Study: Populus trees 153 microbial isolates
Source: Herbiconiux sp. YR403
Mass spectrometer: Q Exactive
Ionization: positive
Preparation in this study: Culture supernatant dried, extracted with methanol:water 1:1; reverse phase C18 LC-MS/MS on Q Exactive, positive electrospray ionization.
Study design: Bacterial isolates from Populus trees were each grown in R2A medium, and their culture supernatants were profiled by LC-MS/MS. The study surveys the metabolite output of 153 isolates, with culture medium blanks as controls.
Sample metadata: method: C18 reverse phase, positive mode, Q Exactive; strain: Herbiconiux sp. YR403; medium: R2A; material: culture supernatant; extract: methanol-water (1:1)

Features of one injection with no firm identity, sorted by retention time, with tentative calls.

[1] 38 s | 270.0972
126.0551 | 97; 152.0708 | 176 [C8H10NO2+]; 160.0760 | 49 [C10H10NO+]; 164.0708 | 41 [C9H10NO2+]; 176.0709 | 115 [C10H10NO2+]; 178.0865 | 60 [C10H12NO2+]; 180.0658 | 162 [C9H10NO3+]; 180.1021 | 104 [C10H14NO2+]; 188.0708 | 136 [C11H10NO2+]; 192.0657 | 146 [C10H10NO3+]; 193.0498 | 40 [C10H9O4+]; 194.0814 | 55 [C10H12NO3+]; 197.0447 | 120 [C9H9O5+]; 204.0658 | 279 [C11H10NO3+]; 206.0815 | 282 [C11H12NO3+]; 207.0849 | 61; 208.0969 | 58 [C11H14NO3+]; 210.0764 | 76 [C10H12NO4+]; 216.0660 | 114 [C12H10NO3+]; 222.0764 | 424 [C11H12NO4+]; 224.0921 | 180 [C11H14NO4+]; 224.1284 | 49; 234.0765 | 1000 [C12H12NO4+]; 235.0799 | 61; 251.0750 | 92; 252.0872 | 465 [C12H14NO5+]; 252.1233 | 448; 270.0977 | 913 [C12H16NO6+ precursor]
Assignment: Likely formula C12H15NO6 ([M+H]+, ion C12H16NO6+).

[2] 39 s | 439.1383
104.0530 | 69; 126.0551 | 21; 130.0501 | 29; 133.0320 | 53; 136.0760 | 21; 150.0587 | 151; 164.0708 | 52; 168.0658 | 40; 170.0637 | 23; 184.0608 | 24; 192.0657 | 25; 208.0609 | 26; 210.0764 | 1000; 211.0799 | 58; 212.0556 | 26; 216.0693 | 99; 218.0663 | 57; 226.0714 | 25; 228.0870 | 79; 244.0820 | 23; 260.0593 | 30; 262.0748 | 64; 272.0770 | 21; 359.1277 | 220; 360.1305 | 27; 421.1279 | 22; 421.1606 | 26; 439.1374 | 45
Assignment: Tentative formulas, best first: C16H27N2O10S+, score 0.89. If right, neutral C16H26N2O10S, [M+H]+. Under C16H27N2O10S+: main product ions: 359.1277 C15H23N2O6S+, 262.0748 C10H16NO5S+, 228.0870 C10H14NO5+, 218.0663 C8H12NO6+, 216.0693 C9H14NO3S+, 210.0764 C10H12NO4+, 168.0658 C8H10NO3+, 164.0708 C9H10NO2+, 150.0587 C5H12NO2S+, 133.0320 C5H9O2S+, 104.0530 C4H10NS+. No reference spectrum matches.

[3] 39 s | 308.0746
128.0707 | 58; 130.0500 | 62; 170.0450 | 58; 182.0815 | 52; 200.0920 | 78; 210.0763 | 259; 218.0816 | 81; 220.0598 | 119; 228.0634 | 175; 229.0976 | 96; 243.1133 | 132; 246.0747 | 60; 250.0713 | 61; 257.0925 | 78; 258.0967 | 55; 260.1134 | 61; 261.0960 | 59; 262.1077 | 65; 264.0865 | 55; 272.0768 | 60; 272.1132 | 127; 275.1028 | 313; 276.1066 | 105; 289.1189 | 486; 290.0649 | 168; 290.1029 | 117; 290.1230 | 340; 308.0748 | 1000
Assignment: The ion is C12H15NNaO7+. This ion alone may not settle the call.

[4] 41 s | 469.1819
126.0551 | 99; 144.0656 | 115 [C6H10NO3+]; 164.1074 | 315 [C10H14NO+]; 180.0661 | 132 [C9H10NO3+]; 182.0815 | 121 [C9H12NO3+]; 198.0766 | 120 [C9H12NO4+]; 210.0763 | 102 [C10H12NO4+]; 215.1392 | 106 [C10H19N2O3+]; 222.0763 | 99 [C11H12NO4+]; 224.0919 | 100 [C11H14NO4+]; 238.0713 | 117 [C11H12NO5+]; 240.0869 | 97 [C11H14NO5+]; 242.1024 | 89 [C11H16NO5+]; 252.0872 | 100 [C12H14NO5+]; 254.1030 | 210 [C12H16NO5+]; 282.0977 | 109 [C13H16NO6+]; 308.1131 | 85 [C15H18NO6+]; 353.1500 | 122 [C20H21N2O4+]; 353.1708 | 732 [C17H25N2O6+]; 389.1709 | 342 [C20H25N2O6+]; 397.1611 | 210 [C18H25N2O8+]; 425.1920 | 112 [C20H29N2O8+]; 433.1258 | 94; 433.1610 | 454 [C21H25N2O8+]; 451.1361 | 156; 451.1714 | 390 [C21H27N2O9+]; 452.1177 | 89; 469.1825 | 1000 [C21H29N2O10+ precursor]
Assignment: Best ion formula, uncertain: C21H29N2O10+.

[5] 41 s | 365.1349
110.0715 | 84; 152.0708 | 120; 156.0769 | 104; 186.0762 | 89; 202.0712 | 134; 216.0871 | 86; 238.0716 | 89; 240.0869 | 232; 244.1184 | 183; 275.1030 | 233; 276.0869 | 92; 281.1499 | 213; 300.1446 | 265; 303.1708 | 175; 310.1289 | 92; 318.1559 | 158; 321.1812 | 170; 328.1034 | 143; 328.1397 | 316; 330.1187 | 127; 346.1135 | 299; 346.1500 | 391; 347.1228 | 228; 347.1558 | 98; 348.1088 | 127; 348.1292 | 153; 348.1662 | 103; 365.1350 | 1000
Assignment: Best ion formula, uncertain: C17H21N2O7+. This ion alone may not settle the call.

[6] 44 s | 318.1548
116.0708 | 475 [C5H10NO2+]; 128.0708 | 63 [C6H10NO2+]; 142.0864 | 58 [C7H12NO2+]; 156.0658 | 65 [C7H10NO3+]; 157.0737 | 48; 158.0815 | 238 [C7H12NO3+]; 170.0814 | 43 [C8H12NO3+]; 172.0607 | 107 [C7H10NO4+]; 174.0763 | 176 [C7H12NO4+]; 182.0450 | 102; 186.0763 | 80 [C8H12NO4+]; 188.0919 | 265 [C8H14NO4+]; 200.0556 | 99 [C8H10NO5+]; 210.0762 | 62; 218.0663 | 384 [C8H12NO6+]; 226.1076 | 46 [C11H16NO4+]; 228.0870 | 76 [C10H14NO5+]; 236.0922 | 45 [C12H14NO4+]; 254.1026 | 123 [C12H16NO5+]; 259.0581 | 56; 272.1136 | 112 [C12H18NO6+]; 272.1496 | 509 [C13H22NO5+]; 282.0977 | 180; 282.1339 | 87 [C14H20NO5+]; 290.1238 | 57 [C12H20NO7+]; 300.1085 | 339; 300.1444 | 69 [C14H22NO6+]; 318.1554 | 1000 [C14H24NO7+ precursor]
Assignment: Likely formula C14H23NO7 ([M+H]+, ion C14H24NO7+). Class: Carboxylic acids and derivatives.

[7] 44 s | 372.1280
144.0657 | 368 [C6H10NO3+]; 152.0710 | 141 [C8H10NO2+]; 178.0865 | 161 [C10H12NO2+]; 194.0425 | 133 [C7H9NNaO4+]; 194.0814 | 120 [C10H12NO3+]; 198.1125 | 169 [C10H16NO3+]; 210.0764 | 176 [C10H12NO4+]; 212.0532 | 289 [C7H11NNaO5+]; 224.0920 | 132 [C11H14NO4+]; 240.0869 | 136 [C11H14NO5+]; 264.0871 | 141 [C13H14NO5+]; 282.0975 | 213 [C13H16NO6+]; 283.1410 | 276; 292.1165 | 131 [C13H19NNaO5+]; 294.0978 | 131 [C14H16NO6+]; 308.1136 | 178; 323.1239 | 257; 324.1085 | 206; 325.1394 | 178; 326.1241 | 136; 335.1237 | 212; 335.1603 | 315; 336.1084 | 392; 353.1362 | 163; 353.1704 | 353; 354.1181 | 953; 355.1864 | 145; 372.1289 | 1000 [C14H23NNaO9+ precursor]
Assignment: Likely formula C14H23NO9 ([M+Na]+, ion C14H23NNaO9+). This ion alone may not settle the call.

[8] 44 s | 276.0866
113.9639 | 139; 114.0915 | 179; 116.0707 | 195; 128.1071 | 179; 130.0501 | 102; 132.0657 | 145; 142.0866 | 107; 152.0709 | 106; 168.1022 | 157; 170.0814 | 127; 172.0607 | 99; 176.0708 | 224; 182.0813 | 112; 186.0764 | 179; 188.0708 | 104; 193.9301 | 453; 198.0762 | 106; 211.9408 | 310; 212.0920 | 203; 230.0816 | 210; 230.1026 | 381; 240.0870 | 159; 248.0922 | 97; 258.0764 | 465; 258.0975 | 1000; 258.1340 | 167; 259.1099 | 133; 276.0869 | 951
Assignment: Best ion formula, uncertain: C14H14NO5+.

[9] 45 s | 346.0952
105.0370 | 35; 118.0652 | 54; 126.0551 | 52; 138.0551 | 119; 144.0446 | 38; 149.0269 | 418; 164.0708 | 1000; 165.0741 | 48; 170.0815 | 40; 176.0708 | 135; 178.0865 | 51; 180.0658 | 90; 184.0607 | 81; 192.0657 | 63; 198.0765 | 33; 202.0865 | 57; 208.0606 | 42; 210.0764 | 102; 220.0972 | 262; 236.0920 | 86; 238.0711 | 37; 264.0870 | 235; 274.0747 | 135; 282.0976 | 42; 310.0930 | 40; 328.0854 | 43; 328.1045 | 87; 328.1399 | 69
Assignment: Tentative formulas, best first: C14H20NO7S+, score 0.86. If right, neutral C14H19NO7S, [M+H]+. Under C14H20NO7S+: assigned ions: 328.0854 C14H18NO6S+, 310.0930 C14H16NO7+, 282.0976 C13H16NO6+, 274.0747 C11H16NO5S+, 264.0870 C13H14NO5+, 236.0920 C12H14NO4+, 220.0972 C12H14NO3+, 210.0764 C10H12NO4+, 208.0606 C10H10NO4+, 202.0865 C12H12NO2+, 192.0657 C10H10NO3+, 184.0607 C8H10NO4+, 180.0658 C9H10NO3+, 178.0865 C10H12NO2+, 176.0708 C10H10NO2+, 164.0708 C9H10NO2+, 149.0269 C5H9O3S+, 138.0551 C7H8NO2+, 118.0652 C8H8N+. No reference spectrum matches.

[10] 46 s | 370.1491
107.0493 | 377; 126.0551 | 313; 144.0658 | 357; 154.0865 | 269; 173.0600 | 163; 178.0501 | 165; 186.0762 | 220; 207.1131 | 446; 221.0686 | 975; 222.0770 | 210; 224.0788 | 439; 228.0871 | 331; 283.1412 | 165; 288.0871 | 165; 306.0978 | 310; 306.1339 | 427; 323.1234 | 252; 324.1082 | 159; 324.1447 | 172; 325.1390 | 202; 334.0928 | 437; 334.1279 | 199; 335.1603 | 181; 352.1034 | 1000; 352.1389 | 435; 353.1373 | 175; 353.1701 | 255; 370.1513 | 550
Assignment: Mass differences fit H2O to 352.1389, 2 H2O to 334.1279, CH2O2 to 324.1447, CH2O2 + H2O to 306.1339. Fragments with one fitting formula: 154.0865 C8H12NO2+, 144.0658 C6H10NO3+, 107.0493 C7H7O+. Formula: undetermined. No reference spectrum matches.

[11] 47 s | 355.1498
116.0707 | 34 [C5H10NO2+]; 126.0551 | 37; 128.0707 | 12; 138.0551 | 13; 144.0658 | 60 [C6H10NO3+]; 146.0814 | 13; 152.0710 | 27 [C8H10NO2+]; 166.0978 | 18; 178.0501 | 26 [C9H8NO3+]; 178.0727 | 13; 183.1132 | 27 [C9H15N2O2+]; 186.1128 | 29 [C9H16NO3+]; 194.0817 | 17 [C10H12NO3+]; 224.0782 | 64; 239.1029 | 35 [C11H15N2O4+]; 259.1292 | 22 [C11H19N2O5+]; 264.0871 | 13; 274.1081 | 12; 294.0978 | 12; 309.1451 | 15 [C15H21N2O5+]; 320.1133 | 21 [C16H18NO6+]; 323.1243 | 376 [C15H19N2O6+]; 324.1277 | 34; 336.1082 | 23; 337.1379 | 28; 338.0886 | 16; 338.1242 | 53 [C16H20NO7+]; 355.1505 | 1000 [C16H23N2O7+ precursor]
Assignment: Best ion formula, uncertain: C16H23N2O7+.

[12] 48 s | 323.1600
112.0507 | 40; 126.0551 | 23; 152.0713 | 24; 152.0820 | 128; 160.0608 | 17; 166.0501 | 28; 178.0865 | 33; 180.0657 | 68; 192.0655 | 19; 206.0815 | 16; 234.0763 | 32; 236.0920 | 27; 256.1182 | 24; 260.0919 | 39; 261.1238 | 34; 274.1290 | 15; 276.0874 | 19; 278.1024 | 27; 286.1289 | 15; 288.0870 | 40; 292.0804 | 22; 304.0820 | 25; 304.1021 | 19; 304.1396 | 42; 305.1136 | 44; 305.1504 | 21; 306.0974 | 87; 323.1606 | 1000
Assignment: Mass differences fit H2O to 305.1504, C2H7N to 278.1024. Fragments with one fitting formula: 160.0608 C6H10NO4+, 152.0820 C7H10N3O+, 152.0713 C8H10NO2+, 112.0507 C4H6N3O+. Formula: undetermined. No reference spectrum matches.

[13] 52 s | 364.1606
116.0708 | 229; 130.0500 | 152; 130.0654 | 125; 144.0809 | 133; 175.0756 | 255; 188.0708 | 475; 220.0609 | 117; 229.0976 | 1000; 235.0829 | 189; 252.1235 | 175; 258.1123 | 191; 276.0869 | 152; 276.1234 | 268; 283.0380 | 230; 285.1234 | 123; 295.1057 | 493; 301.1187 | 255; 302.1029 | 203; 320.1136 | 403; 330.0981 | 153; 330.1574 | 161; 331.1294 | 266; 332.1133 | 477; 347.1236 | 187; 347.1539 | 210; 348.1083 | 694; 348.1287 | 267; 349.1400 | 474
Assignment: Fragments with one fitting formula: 144.0809 C10H10N+, 130.0654 C9H8N+, 130.0500 C5H8NO3+, 116.0708 C5H10NO2+. Formula: undetermined. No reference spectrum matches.

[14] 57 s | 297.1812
126.0550 | 34; 136.0760 | 74 [C8H10NO+]; 144.1385 | 42 [C8H18NO+]; 144.9585 | 32; 152.1073 | 47 [C9H14NO+]; 154.0865 | 47 [C8H12NO2+]; 165.0550 | 76 [C9H9O3+]; 167.1545 | 52 [C10H19N2+]; 179.0579 | 38; 180.0657 | 57 [C9H10NO3+]; 192.1021 | 1000 [C11H14NO2+]; 193.1056 | 63; 194.1179 | 169 [C11H16NO2+]; 195.1494 | 54 [C11H19N2O+]; 210.0765 | 36; 223.1443 | 46 [C12H19N2O2+]; 224.0921 | 43 [C11H14NO4+]; 234.0764 | 36; 238.1078 | 292 [C12H16NO4+]; 250.1442 | 231 [C14H20NO3+]; 251.1485 | 88; 252.0871 | 80; 253.1915 | 57 [C14H25N2O2+]; 262.1078 | 204; 279.1341 | 34; 280.0825 | 131; 280.1184 | 568; 297.1813 | 926 [C15H25N2O4+ precursor]
Assignment: Best ion formula, uncertain: C15H25N2O4+. This ion alone may not settle the call.

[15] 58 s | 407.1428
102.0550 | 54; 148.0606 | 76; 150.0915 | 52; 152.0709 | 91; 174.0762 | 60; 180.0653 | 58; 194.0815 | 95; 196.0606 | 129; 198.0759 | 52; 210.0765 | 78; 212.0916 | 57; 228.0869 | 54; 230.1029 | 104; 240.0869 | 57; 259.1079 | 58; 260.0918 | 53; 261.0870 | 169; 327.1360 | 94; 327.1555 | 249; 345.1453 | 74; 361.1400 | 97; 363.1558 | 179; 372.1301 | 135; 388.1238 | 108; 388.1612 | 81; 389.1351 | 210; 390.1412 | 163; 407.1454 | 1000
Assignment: Fragments with one fitting formula: 152.0709 C8H10NO2+, 150.0915 C9H12NO+, 148.0606 C5H10NO4+, 102.0550 C4H8NO2+. Formula: undetermined. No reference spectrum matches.

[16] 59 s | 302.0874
114.0552 | 48 [C5H8NO2+]; 118.0864 | 37 [C5H12NO2+]; 125.0235 | 99 [C6H5O3+]; 132.0657 | 103 [C5H10NO3+]; 141.0912 | 147 [C8H13O2+]; 142.0502 | 59 [C6H8NO3+]; 142.0866 | 33 [C7H12NO2+]; 143.0342 | 33 [C6H7O4+]; 160.0607 | 218 [C6H10NO4+]; 210.0762 | 36 [C10H12NO4+]; 212.0558 | 32 [C9H10NO5+]; 212.0922 | 54 [C10H14NO4+]; 238.0713 | 49 [C11H12NO5+]; 238.1077 | 34; 238.1441 | 117; 240.0871 | 34 [C11H14NO5+]; 248.0921 | 50; 252.0872 | 39; 256.0820 | 122 [C11H14NO6+]; 256.1186 | 42; 256.1547 | 150; 265.0909 | 36; 266.1034 | 56; 270.0978 | 34; 284.0773 | 49 [C12H14NO7+]; 284.1135 | 152; 284.1496 | 61; 302.0875 | 1000 [C12H16NO8+ precursor]
Assignment: Best ion formula, uncertain: C12H16NO8+.

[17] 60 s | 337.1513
112.0871 | 171 [C5H10N3+]; 126.0551 | 83; 144.0659 | 64 [C6H10NO3+]; 160.0607 | 89 [C6H10NO4+]; 162.0553 | 79 [C9H8NO2+]; 164.0709 | 118 [C9H10NO2+]; 166.0866 | 99 [C9H12NO2+]; 188.0710 | 57 [C11H10NO2+]; 229.0978 | 80 [C13H13N2O2+]; 232.1337 | 113 [C14H18NO2+]; 256.1084 | 156 [C14H14N3O2+]; 258.1243 | 92 [C14H16N3O2+]; 259.1083 | 479 [C14H15N2O3+]; 275.1758 | 145; 277.1189 | 457 [C14H17N2O4+]; 286.0926 | 221; 287.0960 | 74; 290.1245 | 70; 292.0821 | 507; 293.0855 | 142; 300.1085 | 146; 300.1447 | 86; 302.1145 | 585 [C15H16N3O4+]; 318.1190 | 388; 318.1559 | 148; 319.1248 | 111; 319.1408 | 319 [C15H19N4O4+]; 337.1513 | 1000 [C15H21N4O5+ precursor]
Assignment: Best ion formula, uncertain: C15H21N4O5+.

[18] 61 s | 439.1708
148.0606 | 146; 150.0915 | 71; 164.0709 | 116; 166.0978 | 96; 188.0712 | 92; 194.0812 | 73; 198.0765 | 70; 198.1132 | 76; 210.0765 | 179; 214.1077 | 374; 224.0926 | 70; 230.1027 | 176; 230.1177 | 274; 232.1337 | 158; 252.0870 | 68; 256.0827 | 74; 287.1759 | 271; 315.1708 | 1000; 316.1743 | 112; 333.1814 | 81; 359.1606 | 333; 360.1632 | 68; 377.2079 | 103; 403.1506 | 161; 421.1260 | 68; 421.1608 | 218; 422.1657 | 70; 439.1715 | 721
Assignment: Best ion formula, uncertain: C18H28N2NaO9+. This ion alone may not settle the call.

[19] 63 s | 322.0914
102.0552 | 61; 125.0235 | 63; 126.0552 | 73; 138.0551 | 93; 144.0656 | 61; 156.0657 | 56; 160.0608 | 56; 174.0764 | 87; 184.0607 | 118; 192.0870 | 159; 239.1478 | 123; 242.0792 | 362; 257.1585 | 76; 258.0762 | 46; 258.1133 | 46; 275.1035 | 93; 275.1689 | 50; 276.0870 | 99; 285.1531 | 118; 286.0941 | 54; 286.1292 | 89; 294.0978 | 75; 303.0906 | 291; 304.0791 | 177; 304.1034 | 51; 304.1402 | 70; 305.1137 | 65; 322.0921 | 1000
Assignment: Best ion formula, uncertain: C15H16NO7+. This ion alone may not settle the call.
